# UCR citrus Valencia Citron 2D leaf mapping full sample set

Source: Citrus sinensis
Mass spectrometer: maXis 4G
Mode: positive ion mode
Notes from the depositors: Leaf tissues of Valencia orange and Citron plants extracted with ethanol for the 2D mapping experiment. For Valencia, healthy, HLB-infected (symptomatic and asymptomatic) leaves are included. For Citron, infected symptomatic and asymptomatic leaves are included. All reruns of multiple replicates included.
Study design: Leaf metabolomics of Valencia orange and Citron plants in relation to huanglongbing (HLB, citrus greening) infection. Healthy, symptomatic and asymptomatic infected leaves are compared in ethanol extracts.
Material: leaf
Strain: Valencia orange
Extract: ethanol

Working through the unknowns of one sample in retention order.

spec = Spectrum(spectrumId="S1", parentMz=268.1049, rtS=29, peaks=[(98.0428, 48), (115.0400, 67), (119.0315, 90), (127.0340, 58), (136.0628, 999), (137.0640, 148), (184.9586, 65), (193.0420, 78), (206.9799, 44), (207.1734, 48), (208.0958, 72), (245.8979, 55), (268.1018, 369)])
Likely formula C10H13N5O4 ([M+H]+, ion C10H14N5O4+). Class: Purine nucleosides. A better scan would help confirm this. Estimated probability 0.82.
Structure candidates for C10H13N5O4 [M+H]+, most likely first: 17% Adenosine, Nc1ncnc2c1ncn2C1OC(CO)C(O)C1O; 83% something else
Peak formulas, by exact mass: 268.1018 precursor; 115.0400 C5H7O3+

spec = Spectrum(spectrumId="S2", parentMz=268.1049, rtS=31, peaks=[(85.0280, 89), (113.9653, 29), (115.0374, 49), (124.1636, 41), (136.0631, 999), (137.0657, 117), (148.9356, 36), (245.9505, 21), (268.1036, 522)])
Likely Adenosine, Nc1ncnc2c1ncn2C1OC(CO)C(O)C1O or a close isomer (C10H13N5O4, [M+H]+). Estimated probability 0.75.
Structure candidates for C10H13N5O4 [M+H]+, most likely first: 47% Adenosine, Nc1ncnc2c1ncn2C1OC(CO)C(O)C1O; 53% something else
Peak formulas, by exact mass: 268.1036 precursor; 85.0280 C4H5O2+

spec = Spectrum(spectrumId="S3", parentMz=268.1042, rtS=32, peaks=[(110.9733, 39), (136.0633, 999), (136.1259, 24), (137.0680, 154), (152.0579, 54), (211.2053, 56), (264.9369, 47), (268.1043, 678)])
Likely Adenosine, Nc1ncnc2c1ncn2C1OC(CO)C(O)C1O (C10H13N5O4, [M+H]+). Class: Purine nucleosides. Estimated probability 0.89.
Structure candidates for C10H13N5O4 [M+H]+, most likely first: 89% Adenosine, Nc1ncnc2c1ncn2C1OC(CO)C(O)C1O; 11% something else

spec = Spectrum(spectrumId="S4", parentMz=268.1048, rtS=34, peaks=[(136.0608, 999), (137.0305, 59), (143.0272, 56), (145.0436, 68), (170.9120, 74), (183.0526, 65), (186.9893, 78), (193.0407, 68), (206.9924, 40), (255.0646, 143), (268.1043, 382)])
Likely Adenosine, Nc1ncnc2c1ncn2C1OC(CO)C(O)C1O or a close isomer (C10H13N5O4, [M+H]+). A better scan would help confirm this. Estimated probability 0.71.
Structure candidates for C10H13N5O4 [M+H]+, most likely first: 44% Adenosine, Nc1ncnc2c1ncn2C1OC(CO)C(O)C1O; 56% something else
Peak formulas, by exact mass: 268.1043 precursor; 136.0608 C5H6N5+

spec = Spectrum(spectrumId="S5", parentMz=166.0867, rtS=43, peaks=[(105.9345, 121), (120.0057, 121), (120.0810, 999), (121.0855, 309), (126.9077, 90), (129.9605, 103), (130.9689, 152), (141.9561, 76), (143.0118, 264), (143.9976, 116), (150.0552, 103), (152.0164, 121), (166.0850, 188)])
Likely formula C9H11NO2 ([M+H]+, ion C9H12NO2+).

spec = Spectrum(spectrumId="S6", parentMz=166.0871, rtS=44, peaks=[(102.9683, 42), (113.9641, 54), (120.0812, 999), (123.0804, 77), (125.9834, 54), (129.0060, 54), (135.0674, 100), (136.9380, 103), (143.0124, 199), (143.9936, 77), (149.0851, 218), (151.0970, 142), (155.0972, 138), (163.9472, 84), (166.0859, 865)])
Likely formula C9H11NO2 ([M+H]+, ion C9H12NO2+). Estimated probability 0.89.
Peak formulas, by exact mass: 166.0859 precursor; 123.0804 C8H11O+; 120.0812 C8H10N+

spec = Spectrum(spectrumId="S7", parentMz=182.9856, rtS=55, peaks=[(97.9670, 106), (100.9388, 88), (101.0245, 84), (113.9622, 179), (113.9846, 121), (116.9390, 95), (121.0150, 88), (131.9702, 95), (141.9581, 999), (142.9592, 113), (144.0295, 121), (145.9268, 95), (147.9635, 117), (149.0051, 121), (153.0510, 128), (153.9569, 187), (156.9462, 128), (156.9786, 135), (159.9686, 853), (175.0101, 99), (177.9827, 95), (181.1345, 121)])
Likely inorganic or metal-containing ion. A better scan would help confirm this. Estimated probability 0.75.

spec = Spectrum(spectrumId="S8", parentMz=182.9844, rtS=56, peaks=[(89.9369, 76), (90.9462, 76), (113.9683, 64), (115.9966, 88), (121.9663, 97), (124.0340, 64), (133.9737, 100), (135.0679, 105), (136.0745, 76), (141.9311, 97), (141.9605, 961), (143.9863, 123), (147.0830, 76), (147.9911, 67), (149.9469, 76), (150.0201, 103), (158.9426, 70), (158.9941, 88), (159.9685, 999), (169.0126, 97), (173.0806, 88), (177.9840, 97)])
Likely inorganic or metal-containing ion. A better scan would help confirm this. Estimated probability 0.78.

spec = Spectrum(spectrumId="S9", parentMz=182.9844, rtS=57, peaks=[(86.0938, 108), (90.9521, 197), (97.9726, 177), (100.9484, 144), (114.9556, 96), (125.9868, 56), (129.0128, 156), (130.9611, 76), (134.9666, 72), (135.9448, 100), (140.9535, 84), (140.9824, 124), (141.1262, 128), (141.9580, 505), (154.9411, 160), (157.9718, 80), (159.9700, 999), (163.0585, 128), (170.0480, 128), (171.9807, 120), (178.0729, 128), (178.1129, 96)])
Likely inorganic or metal-containing ion. A better scan would help confirm this. Estimated probability 0.78.

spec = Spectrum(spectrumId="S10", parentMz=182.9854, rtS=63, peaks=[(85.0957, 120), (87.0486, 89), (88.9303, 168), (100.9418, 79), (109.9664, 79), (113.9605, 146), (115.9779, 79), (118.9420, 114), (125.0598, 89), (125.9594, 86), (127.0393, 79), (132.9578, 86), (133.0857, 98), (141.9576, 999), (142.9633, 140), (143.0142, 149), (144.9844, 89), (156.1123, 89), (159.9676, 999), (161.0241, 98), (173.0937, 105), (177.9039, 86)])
Likely inorganic or metal-containing ion. A better scan would help confirm this. Estimated probability 0.74.

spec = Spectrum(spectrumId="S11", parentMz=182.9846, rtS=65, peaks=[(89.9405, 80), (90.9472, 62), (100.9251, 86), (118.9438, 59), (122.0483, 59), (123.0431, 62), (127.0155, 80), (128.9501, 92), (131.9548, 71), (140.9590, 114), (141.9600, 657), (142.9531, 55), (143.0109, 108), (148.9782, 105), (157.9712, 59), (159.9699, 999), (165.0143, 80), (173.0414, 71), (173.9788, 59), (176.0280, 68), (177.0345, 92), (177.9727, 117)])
Likely inorganic or metal-containing ion. A better scan would help confirm this. Estimated probability 0.78.

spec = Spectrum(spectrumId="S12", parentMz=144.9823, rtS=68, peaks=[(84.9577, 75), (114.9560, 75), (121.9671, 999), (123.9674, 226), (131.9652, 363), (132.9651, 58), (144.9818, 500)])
Likely inorganic or metal-containing ion. Estimated probability 0.80.

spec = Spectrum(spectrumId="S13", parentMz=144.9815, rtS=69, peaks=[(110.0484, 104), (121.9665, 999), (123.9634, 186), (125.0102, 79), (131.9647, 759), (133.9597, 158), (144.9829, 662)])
Likely inorganic or metal-containing ion. Estimated probability 0.80.

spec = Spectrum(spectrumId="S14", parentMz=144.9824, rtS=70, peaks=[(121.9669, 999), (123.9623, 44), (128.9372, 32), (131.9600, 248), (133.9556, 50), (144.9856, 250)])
Likely inorganic or metal-containing ion. Estimated probability 0.80.

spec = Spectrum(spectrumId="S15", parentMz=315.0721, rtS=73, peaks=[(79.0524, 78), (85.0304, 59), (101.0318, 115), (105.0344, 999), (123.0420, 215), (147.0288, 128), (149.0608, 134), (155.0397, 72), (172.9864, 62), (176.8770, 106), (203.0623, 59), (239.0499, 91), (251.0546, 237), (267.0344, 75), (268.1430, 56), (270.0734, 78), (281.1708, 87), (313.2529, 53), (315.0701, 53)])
Tentatively 2-benzoyloxy-3,4,5-trihydroxyhexanedioic acid, O=C(OC(C(=O)O)C(O)C(O)C(O)C(=O)O)c1ccccc1 (C13H14O9, [M+H]+). A better scan would help confirm this. Estimated probability 0.59.
Structure candidates for C13H14O9 [M+H]+, most likely first: 59% 2-benzoyloxy-3,4,5-trihydroxyhexanedioic acid, O=C(OC(C(=O)O)C(O)C(O)C(O)C(=O)O)c1ccccc1; 41% something else
Peak formulas, by exact mass: 315.0701 precursor; 251.0546 C12H11O6+; 147.0288 C5H7O5+; 105.0344 C7H5O+

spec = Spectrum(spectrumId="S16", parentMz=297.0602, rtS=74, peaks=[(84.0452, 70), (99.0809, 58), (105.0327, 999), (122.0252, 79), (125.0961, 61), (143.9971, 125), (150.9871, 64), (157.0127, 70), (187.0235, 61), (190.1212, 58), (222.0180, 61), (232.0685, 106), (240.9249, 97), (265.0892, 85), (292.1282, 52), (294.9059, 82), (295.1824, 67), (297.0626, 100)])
Likely formula C13H12O8 ([M+H]+, ion C13H13O8+). A better scan would help confirm this. Estimated probability 0.72.
Structure candidates for C13H12O8 [M+H]+, most likely first: 8% 2-(2-benzoyloxy-2-oxoethyl)-2-hydroxybutanedioic acid, O=C(O)CC(O)(CC(=O)OC(=O)c1ccccc1)C(=O)O; 5% 2-benzoyloxypropane-1,2,3-tricarboxylic acid, O=C(O)CC(CC(=O)O)(OC(=O)c1ccccc1)C(=O)O; 87% something else
Peak formulas, by exact mass: 297.0626 precursor; 187.0235 C7H7O6+; 157.0127 C6H5O5+; 150.9871 C3H3O7+; 105.0327 C7H5O+

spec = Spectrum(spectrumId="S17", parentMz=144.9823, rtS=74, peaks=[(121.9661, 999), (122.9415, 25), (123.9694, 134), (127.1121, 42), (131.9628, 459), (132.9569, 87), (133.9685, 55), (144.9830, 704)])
Likely inorganic or metal-containing ion. Estimated probability 0.80.

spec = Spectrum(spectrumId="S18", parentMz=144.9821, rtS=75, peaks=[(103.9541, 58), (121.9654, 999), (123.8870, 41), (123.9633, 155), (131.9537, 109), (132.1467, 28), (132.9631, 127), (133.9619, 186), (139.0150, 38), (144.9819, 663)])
Likely inorganic or metal-containing ion. Estimated probability 0.80.

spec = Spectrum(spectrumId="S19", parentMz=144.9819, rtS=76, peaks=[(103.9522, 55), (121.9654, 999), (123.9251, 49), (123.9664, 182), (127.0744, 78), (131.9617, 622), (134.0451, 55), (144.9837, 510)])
Likely inorganic or metal-containing ion. Estimated probability 0.80.

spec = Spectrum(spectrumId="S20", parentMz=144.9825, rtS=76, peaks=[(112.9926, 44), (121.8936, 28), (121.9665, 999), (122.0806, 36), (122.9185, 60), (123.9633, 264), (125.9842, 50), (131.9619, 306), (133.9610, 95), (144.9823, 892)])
Likely inorganic or metal-containing ion. Estimated probability 0.80.

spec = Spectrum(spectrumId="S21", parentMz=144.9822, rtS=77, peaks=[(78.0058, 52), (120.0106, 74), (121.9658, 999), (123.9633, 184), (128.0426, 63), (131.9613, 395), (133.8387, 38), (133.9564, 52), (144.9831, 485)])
Likely inorganic or metal-containing ion. Estimated probability 0.80.

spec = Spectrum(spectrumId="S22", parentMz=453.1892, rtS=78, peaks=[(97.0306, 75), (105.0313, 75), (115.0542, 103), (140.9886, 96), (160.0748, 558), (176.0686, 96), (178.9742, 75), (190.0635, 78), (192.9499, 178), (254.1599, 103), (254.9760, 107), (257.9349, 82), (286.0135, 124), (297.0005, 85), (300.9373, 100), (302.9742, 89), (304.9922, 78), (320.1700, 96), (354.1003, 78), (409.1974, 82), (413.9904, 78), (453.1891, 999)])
Precursor loses CO2 to 409.1974. No formula scored well. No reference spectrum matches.
